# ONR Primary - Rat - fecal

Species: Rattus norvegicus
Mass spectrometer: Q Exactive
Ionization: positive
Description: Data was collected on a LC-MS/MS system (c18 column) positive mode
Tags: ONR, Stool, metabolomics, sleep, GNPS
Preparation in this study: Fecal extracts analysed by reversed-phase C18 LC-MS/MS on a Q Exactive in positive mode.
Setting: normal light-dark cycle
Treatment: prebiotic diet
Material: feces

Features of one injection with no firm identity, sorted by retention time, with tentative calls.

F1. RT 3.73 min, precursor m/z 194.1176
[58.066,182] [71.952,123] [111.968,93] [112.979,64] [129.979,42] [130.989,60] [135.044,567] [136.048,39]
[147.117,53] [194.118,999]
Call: Likely formula C11H16NO2 ([M]+, ion C11H16NO2+). Estimated probability 0.80.
Peak assignments: m/z 58.066 C3H8N+ | m/z 135.044 C8H7O2+ loss of C3H9N | m/z 194.118 C11H16NO2+ precursor
Chance of each structure for C11H16NO2 [M]+: (4-carboxyphenyl)methyl-trimethylazanium, C[N+](C)(C)Cc1ccc(C(=O)O)cc1 0.48 | (3-carboxyphenyl)methyl-trimethylazanium, C[N+](C)(C)Cc1cccc(C(=O)O)c1 0.03 | something else 0.49

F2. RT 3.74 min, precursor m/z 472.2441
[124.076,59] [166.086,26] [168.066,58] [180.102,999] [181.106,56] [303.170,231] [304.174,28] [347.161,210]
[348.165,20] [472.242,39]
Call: Ion formula C25H34N3O6+; adduct and structure open. This scan alone may not settle the call. Estimated probability 0.92.
Peak assignments: m/z 124.076 C7H10NO+ | m/z 168.066 C8H10NO3+ | m/z 180.102 C10H14NO2+ | m/z 303.170 C17H23N2O3+ | m/z 347.161 C18H23N2O5+ | m/z 472.242 C25H34N3O6+ precursor

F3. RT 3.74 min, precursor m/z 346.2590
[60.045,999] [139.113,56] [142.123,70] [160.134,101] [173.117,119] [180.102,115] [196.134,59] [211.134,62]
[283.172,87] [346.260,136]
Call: Ion formula probably C18H36NO5+. This scan alone may not settle the call. Estimated probability 0.65.
Peak assignments: m/z 60.045 C2H6NO+ | m/z 139.113 C9H15O+ | m/z 142.123 C8H16NO+ | m/z 160.134 C8H18NO2+ | m/z 173.117 C9H17O3+ | m/z 180.102 C10H14NO2+ | m/z 346.260 C18H36NO5+ precursor

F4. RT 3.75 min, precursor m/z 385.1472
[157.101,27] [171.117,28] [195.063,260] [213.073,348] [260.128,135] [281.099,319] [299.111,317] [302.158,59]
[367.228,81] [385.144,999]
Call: Small ions: 171.117 C13H15+, 157.101 C12H13+.

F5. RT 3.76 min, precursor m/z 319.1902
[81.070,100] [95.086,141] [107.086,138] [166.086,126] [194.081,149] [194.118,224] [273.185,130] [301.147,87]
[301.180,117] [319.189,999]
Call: Precursor loses H2O to 301.180, CH2O2 to 273.185. Small ions: 107.086 C8H11+, 95.086 C7H11+, 81.070 C6H9+.

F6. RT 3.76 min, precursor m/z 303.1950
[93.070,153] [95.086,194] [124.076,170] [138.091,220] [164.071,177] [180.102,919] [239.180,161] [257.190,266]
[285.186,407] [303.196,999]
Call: Ion formula C19H27O3+; adduct and structure open. This scan alone may not settle the call. Estimated probability 0.95.
Peak assignments: m/z 93.070 C7H9+ | m/z 95.086 C7H11+ | m/z 239.180 C18H23+ loss of CH2O2 + H2O | m/z 257.190 C18H25O+ loss of CH2O2 | m/z 285.186 C19H25O2+ loss of H2O | m/z 303.196 C19H27O3+ precursor

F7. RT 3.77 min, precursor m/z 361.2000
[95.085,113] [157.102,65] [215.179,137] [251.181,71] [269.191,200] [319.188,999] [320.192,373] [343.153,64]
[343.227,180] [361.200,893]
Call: Small ions: 157.102 C12H13+, 95.085 C7H11+.

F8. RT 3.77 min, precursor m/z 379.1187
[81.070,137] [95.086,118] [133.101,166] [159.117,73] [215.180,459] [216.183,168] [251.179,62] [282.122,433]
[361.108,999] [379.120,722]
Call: Precursor loses H2O to 361.108. Ranked ion formulas (unconfirmed): C17H24NaO6S+ (87% of fragment height). Top candidate: [M+Na]+ of C17H24O6S. If C17H24NaO6S+: assigned ions: 361.108 C17H22NaO5S+, 215.180 C16H23+, 159.117 C12H15+, 133.101 C10H13+, 95.086 C7H11+, 81.070 C6H9+.

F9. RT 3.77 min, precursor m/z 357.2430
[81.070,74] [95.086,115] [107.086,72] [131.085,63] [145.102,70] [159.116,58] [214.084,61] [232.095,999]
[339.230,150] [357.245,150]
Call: Ion formula probably C23H33O3+.

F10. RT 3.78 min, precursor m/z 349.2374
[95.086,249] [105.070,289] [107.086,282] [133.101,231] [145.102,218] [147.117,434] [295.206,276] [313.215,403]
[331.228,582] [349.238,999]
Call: Tentatively Alfadolone, CC12CC(=O)C3C(CCC4CC(O)CCC43C)C1CCC2C(=O)CO or a related isomer (C21H32O4, [M+H]+). Estimated probability 0.68.
Peak assignments: m/z 95.086 C7H11+ | m/z 105.070 C8H9+ | m/z 107.086 C8H11+ | m/z 133.101 C10H13+ | m/z 145.102 C11H13+ | m/z 147.117 C11H15+ | m/z 295.206 C21H27O+ loss of 3 H2O | m/z 313.215 C21H29O2+ loss of 2 H2O | m/z 331.228 C21H31O3+ loss of H2O | m/z 349.238 C21H33O4+ precursor
Chance of each structure for C21H32O4 [M+H]+: Alfadolone, CC12CC(=O)C3C(CCC4CC(O)CCC43C)C1CCC2C(=O)CO 0.47 | CC(=O)C1(O)CCC2C3CCC4CC(O)CCC4(C)C3C(=O)CC21C 0.20 | CC(=O)C1CCC2C3CCC4CC(O)C(O)CC4(C)C3C(=O)CC12C 0.07 | something else 0.26

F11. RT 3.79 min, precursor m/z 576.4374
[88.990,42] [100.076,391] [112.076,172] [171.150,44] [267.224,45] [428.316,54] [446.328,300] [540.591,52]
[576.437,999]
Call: Small ions: 171.150 C9H19N2O+, 112.076 C6H10NO+, 100.076 C5H10NO+. Ranked ion formulas (unconfirmed): C33H58N3O5+ (76% of fragment height).

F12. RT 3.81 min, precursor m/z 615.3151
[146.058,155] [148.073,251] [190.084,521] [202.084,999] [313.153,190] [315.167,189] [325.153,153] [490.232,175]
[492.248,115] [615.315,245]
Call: [M+Na]+ of C33H44N4O6; best candidate, uncertain: Urobilinogen, CCC1=C(C)C(Cc2[nH]c(Cc3[nH]c(CC4NC(=O)C(C)=C4CC)c(C)c3CCC(=O)O)c(CCC(=O)O)c2C)NC1=O. Class: Tetrapyrroles and derivatives. Estimated probability 0.61.
Peak assignments: m/z 146.058 C7H9NNaO+ | m/z 148.073 C7H11NNaO+ | m/z 190.084 C9H13NNaO2+ | m/z 202.084 C10H13NNaO2+ | m/z 313.153 C16H22N2NaO3+ | m/z 315.167 C13H23N4O5+ | m/z 325.153 C17H22N2NaO3+ | m/z 490.232 C26H33N3NaO5+ | m/z 615.315 C33H44N4NaO6+ precursor
Chance of each structure for C33H44N4O6 [M+Na]+: Urobilinogen, CCC1=C(C)C(Cc2[nH]c(Cc3[nH]c(CC4NC(=O)C(C)=C4CC)c(C)c3CCC(=O)O)c(CCC(=O)O)c2C)NC1=O 0.61 | CCC1=C(C)C(Cc2[nH]c(Cc3[nH]c(CC4NC(=O)C(CC)=C4C)c(C)c3CCC(=O)O)c(CCC(=O)O)c2C)NC1=O 0.04 | something else 0.35

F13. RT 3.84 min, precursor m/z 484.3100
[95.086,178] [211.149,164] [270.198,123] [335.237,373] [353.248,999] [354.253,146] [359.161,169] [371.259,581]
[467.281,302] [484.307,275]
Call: Small ions: 95.086 C7H11+.

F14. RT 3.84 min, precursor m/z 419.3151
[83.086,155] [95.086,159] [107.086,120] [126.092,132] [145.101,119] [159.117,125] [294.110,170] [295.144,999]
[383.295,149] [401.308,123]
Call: Ion formula C26H43O4+; adduct and structure open.

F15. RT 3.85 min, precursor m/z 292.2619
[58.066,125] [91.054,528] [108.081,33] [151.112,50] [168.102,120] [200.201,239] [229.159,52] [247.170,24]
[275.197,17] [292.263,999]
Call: Likely formula C19H34NO ([M]+, ion C19H34NO+). Estimated probability 0.84.
Peak assignments: m/z 58.066 C3H8N+ | m/z 91.054 C7H7+ | m/z 108.081 C7H10N+ | m/z 151.112 C10H15O+ | m/z 200.201 C12H26NO+ loss of C7H8 | m/z 292.263 C19H34NO+ precursor
Chance of each structure for C19H34NO [M]+: C[N+](C)(CCCCCCCCCCO)Cc1ccccc1 (in silico) 0.17 | something else 0.83

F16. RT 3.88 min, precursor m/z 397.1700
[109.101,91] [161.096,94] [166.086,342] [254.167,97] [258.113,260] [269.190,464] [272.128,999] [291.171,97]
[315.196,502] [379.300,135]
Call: Small ions: 109.101 C8H13+.

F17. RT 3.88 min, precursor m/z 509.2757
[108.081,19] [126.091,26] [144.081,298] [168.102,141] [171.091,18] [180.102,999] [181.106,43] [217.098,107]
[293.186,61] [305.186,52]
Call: Small ions: 144.081 C10H10N+. Ranked ion formulas (unconfirmed): C28H37N4O5+ (100% of fragment height).

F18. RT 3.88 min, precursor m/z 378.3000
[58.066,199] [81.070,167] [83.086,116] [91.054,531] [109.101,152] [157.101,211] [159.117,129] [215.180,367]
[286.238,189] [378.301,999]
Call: Ion formula C23H40NO3+; adduct and structure open. This scan alone may not settle the call. Estimated probability 0.96.
Peak assignments: m/z 58.066 C3H8N+ | m/z 81.070 C6H9+ | m/z 83.086 C6H11+ | m/z 91.054 C7H7+ | m/z 109.101 C8H13+ | m/z 157.101 C12H13+ | m/z 159.117 C12H15+ | m/z 215.180 C16H23+ | m/z 286.238 C16H32NO3+ loss of C7H8 | m/z 378.301 C23H40NO3+ precursor

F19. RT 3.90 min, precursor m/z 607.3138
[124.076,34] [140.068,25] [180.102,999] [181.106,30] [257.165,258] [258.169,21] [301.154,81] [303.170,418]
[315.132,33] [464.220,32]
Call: Likely formula C33H42N4O7 ([M+H]+, ion C33H43N4O7+). Estimated probability 0.71.
Peak assignments: m/z 180.102 C10H14NO2+ | m/z 257.165 C16H21N2O+ | m/z 301.154 C17H21N2O3+ | m/z 303.170 C17H23N2O3+

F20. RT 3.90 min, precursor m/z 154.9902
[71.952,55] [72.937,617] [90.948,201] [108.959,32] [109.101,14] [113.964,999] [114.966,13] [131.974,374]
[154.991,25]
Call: Likely inorganic or metal-containing ion. Estimated probability 0.80.

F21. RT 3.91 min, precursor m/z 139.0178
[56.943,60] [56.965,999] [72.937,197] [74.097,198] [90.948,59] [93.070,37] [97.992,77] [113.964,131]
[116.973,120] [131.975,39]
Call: Likely inorganic or metal-containing ion. Estimated probability 0.80.

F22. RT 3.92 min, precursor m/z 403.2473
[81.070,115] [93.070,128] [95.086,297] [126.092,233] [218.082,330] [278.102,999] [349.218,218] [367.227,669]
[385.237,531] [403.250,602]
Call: Likely formula C24H34O5 ([M+H]+, ion C24H35O5+). Estimated probability 0.81.
Peak assignments: m/z 81.070 C6H9+ | m/z 93.070 C7H9+ | m/z 95.086 C7H11+ | m/z 349.218 C24H29O2+ loss of 3 H2O | m/z 367.227 C24H31O3+ loss of 2 H2O | m/z 385.237 C24H33O4+ loss of H2O | m/z 403.250 C24H35O5+ precursor

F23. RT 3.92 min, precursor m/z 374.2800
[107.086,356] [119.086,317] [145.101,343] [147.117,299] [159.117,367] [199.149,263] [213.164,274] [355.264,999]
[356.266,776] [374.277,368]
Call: Small ions: 159.117 C12H15+, 147.117 C11H15+, 145.101 C11H13+, 119.086 C9H11+, 107.086 C8H11+.

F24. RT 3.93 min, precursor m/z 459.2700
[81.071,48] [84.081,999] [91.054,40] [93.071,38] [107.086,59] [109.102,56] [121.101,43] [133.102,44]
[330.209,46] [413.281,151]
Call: Small ions: 109.102 C8H13+, 107.086 C8H11+, 84.081 C5H10N+. Possible markers: 84.081 (lysine or pipecolate immonium).

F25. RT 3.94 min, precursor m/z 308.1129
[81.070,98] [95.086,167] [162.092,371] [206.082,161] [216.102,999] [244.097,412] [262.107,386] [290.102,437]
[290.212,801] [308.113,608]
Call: Likely formula C15H17NO6 ([M+H]+, ion C15H18NO6+). Estimated probability 0.81.
Peak assignments: m/z 81.070 C6H9+ | m/z 95.086 C7H11+ | m/z 162.092 C10H12NO+ | m/z 206.082 C11H12NO3+ | m/z 216.102 C13H14NO2+ loss of C2H4O4 | m/z 244.097 C14H14NO3+ loss of CH2O2 + H2O | m/z 262.107 C14H16NO4+ loss of CH2O2 | m/z 290.102 C15H16NO5+ loss of H2O | m/z 308.113 C15H18NO6+ precursor

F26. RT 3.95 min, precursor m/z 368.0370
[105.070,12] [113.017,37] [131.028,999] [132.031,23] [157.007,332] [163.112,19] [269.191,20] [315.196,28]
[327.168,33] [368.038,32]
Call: Likely 5'-hydroxymethyl-5'-desmethylmeloxicam, CN1C(C(=O)Nc2ncc(CO)s2)=C(O)c2ccccc2S1(=O)=O (C14H13N3O5S2, [M+H]+). Estimated probability 0.70.
Peak assignments: m/z 131.028 C4H7N2OS+ (*Nc1ncc(CO)s1) | m/z 157.007 C5H5N2O2S+ (*C(=O)Nc1ncc(CO)s1) | m/z 368.038 C14H14N3O5S2+ precursor
Chance of each structure for C14H13N3O5S2 [M+H]+: 5'-hydroxymethyl-5'-desmethylmeloxicam, CN1C(C(=O)Nc2ncc(CO)s2)=C(O)c2ccccc2S1(=O)=O 0.70 | Cc1cnc(N(O)C(=O)C2=C(O)c3ccccc3S(=O)(=O)N2C)s1 0.04 | something else 0.26

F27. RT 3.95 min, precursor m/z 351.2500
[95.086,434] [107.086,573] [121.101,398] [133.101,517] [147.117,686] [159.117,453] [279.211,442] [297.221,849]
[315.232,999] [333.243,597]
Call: Small ions: 147.117 C11H15+, 133.101 C10H13+, 121.101 C9H13+, 107.086 C8H11+, 95.086 C7H11+.

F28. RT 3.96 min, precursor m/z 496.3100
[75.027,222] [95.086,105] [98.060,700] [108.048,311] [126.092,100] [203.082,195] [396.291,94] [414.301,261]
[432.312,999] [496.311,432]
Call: Likely formula C27H45NO5S ([M+H]+, ion C27H46NO5S+). Estimated probability 0.90.
Peak assignments: m/z 75.027 C3H7S+ | m/z 95.086 C7H11+ | m/z 98.060 C5H8NO+ | m/z 108.048 C3H10NOS+ | m/z 126.092 C7H12NO+ | m/z 396.291 C26H38NO2+ | m/z 414.301 C26H40NO3+ loss of CH6O2S | m/z 432.312 C26H42NO4+ loss of CH4OS | m/z 496.311 C27H46NO5S+ precursor
Chance of each structure for C27H45NO5S [M+H]+: CC(CCC(=O)NCCS(C)=O)C1CCC2C3C(O)CC4CC(O)CCC4(C)C3CC(=O)C12C (in silico) 0.14 | something else 0.86

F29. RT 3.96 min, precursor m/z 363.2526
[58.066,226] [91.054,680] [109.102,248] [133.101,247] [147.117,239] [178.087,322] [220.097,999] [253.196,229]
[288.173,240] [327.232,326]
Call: Likely formula C22H34O4 ([M+H]+, ion C22H35O4+). Estimated probability 0.78.
Peak assignments: m/z 91.054 C7H7+ | m/z 109.102 C8H13+ | m/z 133.101 C10H13+ | m/z 147.117 C11H15+ | m/z 253.196 C19H25+ | m/z 288.173 C18H24O3+• | m/z 327.232 C22H31O2+ loss of 2 H2O

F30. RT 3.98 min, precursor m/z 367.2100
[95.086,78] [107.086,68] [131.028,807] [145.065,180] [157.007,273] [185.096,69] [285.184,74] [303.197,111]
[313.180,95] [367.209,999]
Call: Precursor loses 3 H2O to 313.180. Small ions: 107.086 C8H11+, 95.086 C7H11+.

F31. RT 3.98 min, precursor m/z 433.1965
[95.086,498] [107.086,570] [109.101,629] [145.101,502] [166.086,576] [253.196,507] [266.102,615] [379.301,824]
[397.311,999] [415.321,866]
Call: Ion formula probably C22H29N2O7+. This scan alone may not settle the call. Estimated probability 0.86.
Peak assignments: m/z 95.086 C7H11+ | m/z 107.086 C8H11+ | m/z 109.101 C8H13+ | m/z 145.101 C11H13+ | m/z 166.086 C9H12NO2+ | m/z 253.196 C19H25+ | m/z 266.102 C13H16NO5+

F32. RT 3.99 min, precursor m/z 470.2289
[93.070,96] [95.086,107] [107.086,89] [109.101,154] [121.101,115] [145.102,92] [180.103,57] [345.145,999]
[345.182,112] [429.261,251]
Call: Small ions: 145.102 C11H13+, 121.101 C9H13+, 109.101 C8H13+, 107.086 C8H11+, 95.086 C7H11+, 93.070 C7H9+. Ranked ion formulas (unconfirmed): C25H32N3O6+ (82% of fragment height).

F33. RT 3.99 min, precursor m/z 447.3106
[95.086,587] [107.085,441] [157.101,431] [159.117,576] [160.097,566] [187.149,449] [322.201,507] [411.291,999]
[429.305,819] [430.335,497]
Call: Precursor loses 2 H2O to 411.291. Small ions: 160.097 C7H14NO3+, 159.117 C12H15+, 157.101 C12H13+, 107.085 C8H11+, 95.086 C7H11+.

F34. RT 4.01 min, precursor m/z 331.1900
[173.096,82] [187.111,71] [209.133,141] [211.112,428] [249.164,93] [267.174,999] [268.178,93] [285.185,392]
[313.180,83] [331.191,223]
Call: Tentatively 15-Hydroxy-7-oxodehydroabietic acid, CC(C)(O)c1ccc2c(c1)C(=O)CC1C(C)(C(=O)O)CCCC21C or a related isomer (C20H26O4, [M+H]+). Estimated probability 0.68.
Peak assignments: m/z 173.096 C12H13O+ | m/z 187.111 C13H15O+ | m/z 209.133 C16H17+ | m/z 211.112 C15H15O+ | m/z 249.164 C19H21+ loss of CH6O4 | m/z 267.174 C19H23O+ loss of CH2O2 + H2O | m/z 285.185 C19H25O2+ loss of CH2O2 | m/z 313.180 C20H25O3+ loss of H2O | m/z 331.191 C20H27O4+ precursor
Chance of each structure for C20H26O4 [M+H]+: 15-Hydroxy-7-oxodehydroabietic acid, CC(C)(O)c1ccc2c(c1)C(=O)CC1C(C)(C(=O)O)CCCC21C 0.25 | C=C(CO)c1ccc2c(c1)C(O)CC1C(C)(C(=O)O)CCCC21C 0.12 | something else 0.63
